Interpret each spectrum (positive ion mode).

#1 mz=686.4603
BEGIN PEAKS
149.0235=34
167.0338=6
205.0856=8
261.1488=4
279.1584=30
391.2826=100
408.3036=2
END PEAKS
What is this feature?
Ranked ion formulas (unconfirmed): C40H64NO8+ 0.29. Retention time: 10.4 min.

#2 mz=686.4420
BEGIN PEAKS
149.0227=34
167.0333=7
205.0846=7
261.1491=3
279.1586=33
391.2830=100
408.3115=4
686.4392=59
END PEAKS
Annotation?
Ranked ion formulas (unconfirmed): C43H60NO6+ 0.10. Retention time: 11.7 min.

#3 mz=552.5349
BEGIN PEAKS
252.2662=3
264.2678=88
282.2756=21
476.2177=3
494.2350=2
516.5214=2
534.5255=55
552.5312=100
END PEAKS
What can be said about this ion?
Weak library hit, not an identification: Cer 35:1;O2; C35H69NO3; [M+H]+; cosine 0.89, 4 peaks. Ranked ion formulas (unconfirmed): C35H70NO3+ 0.95. If right, neutral C35H69NO3, [M+H]+. Under C35H70NO3+: fragment formulas: 534.5255 C35H68NO2+, 264.2678 C18H34N+. Mass differences fit H2O to 534.5255. Retention time: 7.8 min.

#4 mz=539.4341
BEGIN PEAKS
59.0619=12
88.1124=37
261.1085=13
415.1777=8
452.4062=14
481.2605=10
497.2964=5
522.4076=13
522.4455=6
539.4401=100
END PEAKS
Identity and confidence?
Mass differences fit NH3 to 522.4076. By mass alone: 88.1124 C5H14N+. Retention time: 5.5 min.

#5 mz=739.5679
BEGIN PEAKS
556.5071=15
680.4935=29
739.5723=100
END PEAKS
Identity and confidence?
C40H81N2NaO6P+; most likely C40H81N2O6P as [M+Na]+. No structure assigned. Class: Sphingolipids. Retention time: 6.5 min.
Annotated peaks: m/z 680.4935 C37H72NNaO6P+ (loss of C3H9N); m/z 739.5723 C40H81N2NaO6P+ (precursor)

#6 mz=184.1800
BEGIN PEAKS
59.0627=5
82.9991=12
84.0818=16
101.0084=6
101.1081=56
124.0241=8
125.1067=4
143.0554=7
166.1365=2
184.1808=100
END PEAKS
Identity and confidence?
Ion formula probably C10H22N3+. This spectrum alone may not be enough to confirm it. Retention time: 4.4 min.
Annotated peaks: m/z 101.1081 C5H13N2+ (loss of C5H9N); m/z 125.1067 C7H13N2+ (loss of C3H9N); m/z 184.1808 C10H22N3+ (precursor)

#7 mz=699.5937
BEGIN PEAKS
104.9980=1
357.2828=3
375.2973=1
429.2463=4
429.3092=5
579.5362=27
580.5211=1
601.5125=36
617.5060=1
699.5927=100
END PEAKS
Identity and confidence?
Reads as inorganic or metal-containing ion. Retention time: 10.4 min.

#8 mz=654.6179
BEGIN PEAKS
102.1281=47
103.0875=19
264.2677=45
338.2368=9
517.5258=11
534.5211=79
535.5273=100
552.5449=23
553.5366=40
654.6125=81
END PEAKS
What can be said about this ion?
By mass alone: 103.0875 C4H11N2O+, 102.1281 C6H16N+. Retention time: 7.1 min.

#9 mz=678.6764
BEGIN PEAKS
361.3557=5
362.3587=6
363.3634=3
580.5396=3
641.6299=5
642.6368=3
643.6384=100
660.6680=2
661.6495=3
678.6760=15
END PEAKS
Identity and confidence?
Ion formula probably C44H88NO3+. Retention time: 9.3 min.
Annotated peaks: m/z 643.6384 C44H83O2+ (loss of H2O + NH3); m/z 678.6760 C44H88NO3+ (precursor)

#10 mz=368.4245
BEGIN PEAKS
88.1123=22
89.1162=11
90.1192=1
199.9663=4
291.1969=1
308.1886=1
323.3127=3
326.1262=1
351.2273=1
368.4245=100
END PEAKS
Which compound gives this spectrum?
Ion formula probably C25H54N+. Retention time: 5.7 min.
Annotated peaks: m/z 88.1123 C5H14N+; m/z 368.4245 C25H54N+ (precursor)
Possible structures for C25H54N [M]+ (probability): icosyl-dimethyl-propylazanium, CCCCCCCCCCCCCCCCCCCC[N+](C)(C)CCC 0.41; none of these 0.59

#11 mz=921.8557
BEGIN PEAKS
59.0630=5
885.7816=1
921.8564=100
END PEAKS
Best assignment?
Composition C57H113N2O6+; not identified further. Another ion of the same compound would help confirm this. Retention time: 11.0 min.

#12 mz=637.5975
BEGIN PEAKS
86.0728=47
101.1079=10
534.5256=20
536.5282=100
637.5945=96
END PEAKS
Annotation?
Reads as inorganic or metal-containing ion. Retention time: 7.1 min.

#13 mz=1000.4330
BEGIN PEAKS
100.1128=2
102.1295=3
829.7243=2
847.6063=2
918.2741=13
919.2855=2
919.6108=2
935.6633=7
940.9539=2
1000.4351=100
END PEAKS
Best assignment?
By mass alone: 100.1128 C6H14N+. Retention time: 10.5 min.

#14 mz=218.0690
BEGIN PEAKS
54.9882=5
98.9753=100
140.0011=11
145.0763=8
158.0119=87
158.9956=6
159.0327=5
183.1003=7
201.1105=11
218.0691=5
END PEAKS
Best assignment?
Reads as calcium adduct ion (CaC7H16NO4+). Retention time: 8.8 min.

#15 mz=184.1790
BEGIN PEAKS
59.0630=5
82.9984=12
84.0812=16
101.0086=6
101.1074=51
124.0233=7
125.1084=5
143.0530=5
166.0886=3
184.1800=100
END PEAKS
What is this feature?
By mass alone: 101.1074 C5H13N2+. Retention time: 7.0 min.

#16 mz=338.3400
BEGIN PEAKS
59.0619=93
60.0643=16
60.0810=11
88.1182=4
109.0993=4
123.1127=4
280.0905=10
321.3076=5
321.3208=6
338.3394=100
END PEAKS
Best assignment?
Ion formula probably C22H44NO+. This spectrum alone may not be enough to confirm it. Retention time: 7.0 min.

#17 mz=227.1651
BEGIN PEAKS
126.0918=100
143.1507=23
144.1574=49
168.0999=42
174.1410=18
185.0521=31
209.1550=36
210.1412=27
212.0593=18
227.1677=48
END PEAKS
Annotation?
Mass differences fit H2O to 209.1550. Retention time: 3.3 min.

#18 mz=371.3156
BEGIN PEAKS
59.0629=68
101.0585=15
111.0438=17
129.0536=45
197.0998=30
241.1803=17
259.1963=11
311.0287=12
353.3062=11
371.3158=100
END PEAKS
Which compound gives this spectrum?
Composition C22H43O4+; not identified further. Retention time: 6.8 min.

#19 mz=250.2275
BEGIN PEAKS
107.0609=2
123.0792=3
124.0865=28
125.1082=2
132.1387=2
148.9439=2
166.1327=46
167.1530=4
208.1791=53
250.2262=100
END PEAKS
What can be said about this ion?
C15H28N3+; most likely C15H27N3 as [M+H]+. No structure assigned. Retention time: 12.1 min.
Annotated peaks: m/z 124.0865 C6H10N3+; m/z 125.1082 C7H13N2+; m/z 166.1327 C9H16N3+ (loss of C6H12); m/z 167.1530 C10H19N2+ (loss of C5H9N); m/z 208.1791 C12H22N3+ (loss of C3H6); m/z 250.2262 C15H28N3+ (precursor)

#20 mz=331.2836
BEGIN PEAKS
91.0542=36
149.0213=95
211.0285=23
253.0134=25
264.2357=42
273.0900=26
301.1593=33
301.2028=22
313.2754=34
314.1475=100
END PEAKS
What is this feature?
Ion formula probably C19H39O4+. Retention time: 10.2 min.

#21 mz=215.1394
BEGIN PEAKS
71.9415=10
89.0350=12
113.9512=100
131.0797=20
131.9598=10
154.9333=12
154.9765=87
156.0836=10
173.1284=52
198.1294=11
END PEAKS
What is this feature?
Mass differences fit C2H2O to 173.1284. Retention time: 4.3 min.

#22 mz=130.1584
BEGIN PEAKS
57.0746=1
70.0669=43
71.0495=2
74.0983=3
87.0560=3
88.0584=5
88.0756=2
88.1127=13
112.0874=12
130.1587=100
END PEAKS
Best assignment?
Ion formula probably C8H20N+. This spectrum alone may not be enough to confirm it. Retention time: 7.0 min.

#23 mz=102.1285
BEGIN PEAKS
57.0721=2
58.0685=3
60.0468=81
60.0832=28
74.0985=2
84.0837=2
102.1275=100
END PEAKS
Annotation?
Ion formula probably C6H16N+. Retention time: 6.7 min.

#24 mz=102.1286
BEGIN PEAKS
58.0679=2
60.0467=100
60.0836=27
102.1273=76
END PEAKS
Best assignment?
Ion formula probably C6H16N+. Retention time: 7.0 min.

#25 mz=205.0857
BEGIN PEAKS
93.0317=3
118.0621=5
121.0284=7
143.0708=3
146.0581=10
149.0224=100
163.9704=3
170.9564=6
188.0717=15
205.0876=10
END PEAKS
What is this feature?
[M+H-H2O]+ of C12H14O4; a weak lead is Monobutyl phthalate, CCCCOC(=O)c1ccccc1C(=O)O or something close to it. Class: Benzene and substituted derivatives. Retention time: 7.6 min.
Annotated peaks: m/z 121.0284 C7H5O2+ (loss of C5H8O); m/z 149.0224 C8H5O3+ (loss of C4H8); m/z 205.0876 C12H13O3+ (precursor)
Possible structures for C12H14O4 [M+H-H2O]+ (probability): Monobutyl phthalate, CCCCOC(=O)c1ccccc1C(=O)O 0.36; none of these 0.64

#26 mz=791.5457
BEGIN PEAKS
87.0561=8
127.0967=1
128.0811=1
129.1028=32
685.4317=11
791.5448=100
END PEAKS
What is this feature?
By mass alone: 129.1028 C6H13N2O+, 87.0561 C3H7N2O+. Retention time: 7.6 min.

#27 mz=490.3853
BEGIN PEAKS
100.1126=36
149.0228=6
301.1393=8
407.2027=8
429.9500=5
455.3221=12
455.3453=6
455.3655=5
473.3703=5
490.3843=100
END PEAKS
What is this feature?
By mass alone: 100.1126 C6H14N+. Retention time: 10.3 min.

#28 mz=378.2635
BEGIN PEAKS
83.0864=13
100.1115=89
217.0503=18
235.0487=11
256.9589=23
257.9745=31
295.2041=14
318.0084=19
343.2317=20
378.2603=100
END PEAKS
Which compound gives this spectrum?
Ion formula probably C22H36NO4+. Retention time: 8.3 min.

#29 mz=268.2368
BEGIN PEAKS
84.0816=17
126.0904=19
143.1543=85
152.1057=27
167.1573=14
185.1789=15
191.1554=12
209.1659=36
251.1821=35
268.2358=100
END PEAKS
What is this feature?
By mass alone: 143.1543 C8H19N2+. Retention time: 11.2 min.

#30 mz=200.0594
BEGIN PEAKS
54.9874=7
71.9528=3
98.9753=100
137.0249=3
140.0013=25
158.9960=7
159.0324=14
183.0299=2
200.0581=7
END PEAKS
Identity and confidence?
Reads as calcium adduct ion (CaC7H14NO3+). Retention time: 8.4 min.

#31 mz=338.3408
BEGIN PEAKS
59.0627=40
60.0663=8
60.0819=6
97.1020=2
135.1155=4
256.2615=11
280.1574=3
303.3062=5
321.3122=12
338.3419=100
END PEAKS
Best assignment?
Composition C22H44NO+; not identified further. Retention time: 3.3 min.

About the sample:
Run details: method: QTOF positive mode; run type: standard; material: lipid standards
Data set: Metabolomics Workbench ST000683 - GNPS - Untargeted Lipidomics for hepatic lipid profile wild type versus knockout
